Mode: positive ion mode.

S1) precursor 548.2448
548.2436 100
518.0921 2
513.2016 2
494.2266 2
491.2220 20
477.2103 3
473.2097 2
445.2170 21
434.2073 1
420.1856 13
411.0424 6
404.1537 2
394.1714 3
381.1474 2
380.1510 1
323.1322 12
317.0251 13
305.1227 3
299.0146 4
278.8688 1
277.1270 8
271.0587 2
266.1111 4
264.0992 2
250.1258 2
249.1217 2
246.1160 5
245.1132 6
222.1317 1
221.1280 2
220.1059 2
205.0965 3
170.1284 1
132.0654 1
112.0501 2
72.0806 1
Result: Tentatively CC(NC(=O)C1CCCN1C(=O)CN)C(=O)NCC(=O)N1CCCC1C(=O)NC(C)C(=O)NCC(=O)O or a related isomer (C22H35N7O8, [M+Na]+). Another ion of the same compound would help confirm this. (p = 0.51). Retention 100 s.
Fragment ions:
  72.0806 = C4H10N+
  112.0501 = C4H6N3O+
  132.0654 = C5H10NO3+
  170.1284 = C8H16N3O+
  205.0965 = C11H13N2O2+
  220.1059 = C9H15N3NaO2+
  221.1280 = C12H17N2O2+
  249.1217 = C11H18N2NaO3+
  266.1111 = C10H17N3NaO4+
  317.0251 = C9H6N6NaO6+
  380.1510 = C9H23N7NaO8+
  445.2170 = C19H30N6NaO5+
  477.2103 = C21H29N6O7+ loss of CH6NNaO
  491.2220 = C20H32N6NaO7+ loss of C2H3NO
  494.2266 = C22H32N5O8+ loss of H3N2Na
  548.2436 = C22H35N7NaO8+ (precursor)

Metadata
Organism or sample type: Burkholderia
Mass spectrometer: Orbitrap ID-X
Preparation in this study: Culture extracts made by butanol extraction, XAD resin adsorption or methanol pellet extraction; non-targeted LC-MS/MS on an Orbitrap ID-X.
Method: Orbitrap ID-X LC-MS/MS
Extract: butanol
Medium: 2S4G
Data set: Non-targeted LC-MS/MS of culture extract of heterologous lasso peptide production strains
